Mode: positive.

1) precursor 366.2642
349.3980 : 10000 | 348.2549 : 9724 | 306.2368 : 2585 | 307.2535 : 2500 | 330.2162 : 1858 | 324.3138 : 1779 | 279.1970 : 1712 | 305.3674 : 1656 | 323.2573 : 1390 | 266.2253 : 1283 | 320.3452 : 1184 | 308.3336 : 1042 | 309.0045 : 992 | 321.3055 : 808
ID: Tentative composition C21H36NO4+. RT 84.6 min.

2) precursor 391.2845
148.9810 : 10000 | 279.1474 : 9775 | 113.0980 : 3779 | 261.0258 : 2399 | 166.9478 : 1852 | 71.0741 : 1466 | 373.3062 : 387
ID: Tentative composition C24H39O4+. Some main peaks are unassigned, so the spectrum may be mixed. RT 85.1 min.

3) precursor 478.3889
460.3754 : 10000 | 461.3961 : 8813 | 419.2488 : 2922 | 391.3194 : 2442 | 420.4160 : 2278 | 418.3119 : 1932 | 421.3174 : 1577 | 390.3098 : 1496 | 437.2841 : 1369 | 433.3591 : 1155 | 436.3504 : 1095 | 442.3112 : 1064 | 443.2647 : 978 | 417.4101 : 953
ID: Tentative composition C29H52NO4+. RT 85.4 min.

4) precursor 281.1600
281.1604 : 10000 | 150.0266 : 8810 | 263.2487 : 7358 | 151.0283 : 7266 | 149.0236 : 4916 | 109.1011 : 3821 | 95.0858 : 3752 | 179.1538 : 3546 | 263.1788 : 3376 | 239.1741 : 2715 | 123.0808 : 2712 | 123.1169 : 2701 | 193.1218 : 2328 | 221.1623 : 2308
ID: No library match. No confident formula. RT 85.5 min.

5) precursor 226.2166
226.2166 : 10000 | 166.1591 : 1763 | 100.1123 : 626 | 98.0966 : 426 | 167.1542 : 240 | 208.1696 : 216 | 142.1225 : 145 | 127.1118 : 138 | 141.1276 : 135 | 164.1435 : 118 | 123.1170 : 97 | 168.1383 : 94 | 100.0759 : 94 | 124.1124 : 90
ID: Likely formula C14H27NO ([M+H]+, ion C14H28NO+). RT 85.8 min.
Peaks: 98.0966: C6H12N+ | 100.0759: C5H10NO+ | 100.1123: C6H14N+ | 123.1170: C9H15+ | 124.1124: C8H14N+ | 127.1118: C8H15O+ | 141.1276: C9H17O+ | 142.1225: C8H16NO+ | 164.1435: C11H18N+ | 166.1591: C11H20N+ | 168.1383: C10H18NO+ | 226.2166: C14H28NO+ (precursor)

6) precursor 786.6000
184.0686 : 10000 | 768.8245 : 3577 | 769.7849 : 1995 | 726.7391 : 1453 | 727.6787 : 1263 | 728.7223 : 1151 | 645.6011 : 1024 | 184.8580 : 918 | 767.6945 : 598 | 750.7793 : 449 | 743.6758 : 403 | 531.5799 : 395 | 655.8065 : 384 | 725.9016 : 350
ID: Tentative composition C44H85NO8P+. Some main peaks are unassigned, so the spectrum may be mixed. RT 86.0 min.

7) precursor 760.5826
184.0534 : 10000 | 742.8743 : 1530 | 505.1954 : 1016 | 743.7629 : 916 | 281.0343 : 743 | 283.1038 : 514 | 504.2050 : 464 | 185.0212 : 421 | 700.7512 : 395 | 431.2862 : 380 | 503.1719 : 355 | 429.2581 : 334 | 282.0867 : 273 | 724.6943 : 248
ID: Tentative composition C42H83NO8P+. Likely class: Glycerophospholipids. RT 86.5 min.
Peaks: 185.0212: C4H10O6P+

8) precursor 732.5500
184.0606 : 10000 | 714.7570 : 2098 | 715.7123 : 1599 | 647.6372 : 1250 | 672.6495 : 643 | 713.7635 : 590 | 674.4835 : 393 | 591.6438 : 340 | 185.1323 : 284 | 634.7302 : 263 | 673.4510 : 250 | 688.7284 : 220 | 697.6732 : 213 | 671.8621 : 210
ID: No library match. Candidate ion formulas, none certain: C40H79NO8P+ (34% of fragment height). RT 86.5 min.

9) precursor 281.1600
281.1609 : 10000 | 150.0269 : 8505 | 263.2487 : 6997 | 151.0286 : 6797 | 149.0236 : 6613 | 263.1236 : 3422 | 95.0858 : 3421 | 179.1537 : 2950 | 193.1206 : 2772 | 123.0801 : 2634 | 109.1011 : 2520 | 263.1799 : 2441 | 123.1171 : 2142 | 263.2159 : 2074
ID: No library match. No confident formula. RT 86.6 min.

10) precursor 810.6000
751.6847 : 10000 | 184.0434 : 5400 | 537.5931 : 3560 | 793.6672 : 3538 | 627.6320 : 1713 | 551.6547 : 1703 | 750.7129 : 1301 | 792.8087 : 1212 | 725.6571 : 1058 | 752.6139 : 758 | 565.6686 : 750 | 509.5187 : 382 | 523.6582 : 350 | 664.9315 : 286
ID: Tentative composition C46H85NO8P+. Some main peaks are unassigned, so the spectrum may be mixed. RT 87.0 min.

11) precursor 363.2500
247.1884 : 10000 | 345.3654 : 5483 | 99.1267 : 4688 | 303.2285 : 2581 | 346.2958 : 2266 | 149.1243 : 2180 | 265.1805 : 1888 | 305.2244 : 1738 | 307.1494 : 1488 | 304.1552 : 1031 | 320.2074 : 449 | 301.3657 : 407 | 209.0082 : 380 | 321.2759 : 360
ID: Ion formula C22H35O4+; adduct and structure open. A better scan would help confirm this. Some main peaks are unassigned, so the spectrum may be mixed. RT 87.0 min.

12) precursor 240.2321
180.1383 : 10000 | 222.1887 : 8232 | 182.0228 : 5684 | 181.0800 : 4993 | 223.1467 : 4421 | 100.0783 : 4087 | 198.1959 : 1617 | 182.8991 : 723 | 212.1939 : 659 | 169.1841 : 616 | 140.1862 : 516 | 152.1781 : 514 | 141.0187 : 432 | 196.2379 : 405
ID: Tentative composition C15H30NO+. Some main peaks are unassigned, so the spectrum may be mixed. RT 87.6 min.

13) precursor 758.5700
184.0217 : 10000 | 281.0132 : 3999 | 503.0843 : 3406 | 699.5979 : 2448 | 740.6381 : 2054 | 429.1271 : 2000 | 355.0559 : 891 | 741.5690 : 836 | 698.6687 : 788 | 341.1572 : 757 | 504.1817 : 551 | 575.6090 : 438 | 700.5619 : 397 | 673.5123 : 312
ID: Tentative composition C42H81NO8P+. RT 88.1 min.

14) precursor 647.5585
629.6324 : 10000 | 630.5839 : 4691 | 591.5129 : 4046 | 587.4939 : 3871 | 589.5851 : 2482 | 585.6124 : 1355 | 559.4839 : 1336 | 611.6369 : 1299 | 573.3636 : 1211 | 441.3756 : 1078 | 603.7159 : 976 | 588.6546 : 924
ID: Ion formula C39H76NaO5+; adduct and structure open. A better scan would help confirm this. RT 88.4 min.

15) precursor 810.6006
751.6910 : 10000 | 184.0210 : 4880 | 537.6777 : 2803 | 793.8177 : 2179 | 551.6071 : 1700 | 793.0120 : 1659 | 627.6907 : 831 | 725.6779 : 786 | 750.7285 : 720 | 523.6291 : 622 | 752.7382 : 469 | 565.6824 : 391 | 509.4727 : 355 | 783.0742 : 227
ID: Tentative composition C46H85NO8P+. Some main peaks are unassigned, so the spectrum may be mixed. RT 88.5 min.

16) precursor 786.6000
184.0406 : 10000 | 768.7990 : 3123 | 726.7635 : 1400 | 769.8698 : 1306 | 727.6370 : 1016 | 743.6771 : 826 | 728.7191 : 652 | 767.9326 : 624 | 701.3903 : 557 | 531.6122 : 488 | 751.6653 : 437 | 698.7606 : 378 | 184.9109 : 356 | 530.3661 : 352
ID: Tentative composition C44H85NO8P+. Likely class: Glycerophospholipids. RT 88.5 min.
Peaks: 184.0406: C11H6NO2+

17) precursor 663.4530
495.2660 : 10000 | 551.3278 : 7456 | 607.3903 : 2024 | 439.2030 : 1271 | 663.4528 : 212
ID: Likely Tris(2,4-di-tert-butylphenyl)phosphate, CC(C)(C)c1ccc(OP(=O)(Oc2ccc(C(C)(C)C)cc2C(C)(C)C)Oc2ccc(C(C)(C)C)cc2C(C)(C)C)c(C(C)(C)C)c1 (C42H63O4P, [M+H]+). Likely class: Organic phosphoric acids and derivatives. RT 88.6 min.
Peaks: 439.2030: C26H32O4P+ | 495.2660: C30H40O4P+ | 551.3278: C34H48O4P+ | 607.3903: C38H56O4P+ | 663.4528: C42H64O4P+ (precursor)
Possible structures for C42H63O4P [M+H]+ (probability): Tris(2,4-di-tert-butylphenyl)phosphate, CC(C)(C)c1ccc(OP(=O)(Oc2ccc(C(C)(C)C)cc2C(C)(C)C)Oc2ccc(C(C)(C)C)cc2C(C)(C)C)c(C(C)(C)C)c1, p=0.80 | tris(3,5-ditert-butylphenyl) phosphate, CC(C)(C)c1cc(OP(=O)(Oc2cc(C(C)(C)C)cc(C(C)(C)C)c2)Oc2cc(C(C)(C)C)cc(C(C)(C)C)c2)cc(C(C)(C)C)c1, p=0.04 | something else, p=0.16

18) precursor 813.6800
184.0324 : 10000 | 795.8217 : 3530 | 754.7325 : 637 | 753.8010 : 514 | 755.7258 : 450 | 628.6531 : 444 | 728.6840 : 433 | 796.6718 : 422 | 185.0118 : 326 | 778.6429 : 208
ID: Tentative composition C47H94N2O6P+. RT 89.0 min.

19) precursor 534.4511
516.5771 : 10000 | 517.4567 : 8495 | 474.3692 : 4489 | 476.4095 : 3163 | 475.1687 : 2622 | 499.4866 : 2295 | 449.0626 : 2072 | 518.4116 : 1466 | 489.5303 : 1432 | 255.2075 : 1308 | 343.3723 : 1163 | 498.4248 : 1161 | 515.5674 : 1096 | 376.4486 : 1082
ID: Tentative composition C33H60NO4+. RT 89.3 min.

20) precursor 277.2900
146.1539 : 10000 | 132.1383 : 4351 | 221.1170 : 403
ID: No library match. No confident formula. RT 89.9 min.

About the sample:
Sample origin: Mus musculus; MERS coronavirus
Mass spectrometer: LTQ Orbitrap Velos
Study design: Lipidomics of lungs from hDPP4 transgenic mice infected with mouse-adapted icMERS-CoV at two doses, compared with mock-infected controls, sampled on days 2, 4 and 7. The study is part of a multi-omics compendium of host responses to viral infection.
Preparation in this study: MPLEx chloroform/methanol extraction of lung homogenate; lipid (organic) phase analysed by LC-MS/MS on an LTQ Orbitrap Velos, positive mode, HSS T3 column.
Treatment: icMERS-CoV MA1 infection, 5x10^6 pfu
Method: lipidomics LC-MS/MS positive mode, LTQ Orbitrap Velos, HSS T3
Time: day 7
Dose: 5x10^6 pfu
Strain: C57BL/6J-hDPP4
Material: lung
Title: Mouse lung lipidome response to an icMERS coronavirus MM001
Tags: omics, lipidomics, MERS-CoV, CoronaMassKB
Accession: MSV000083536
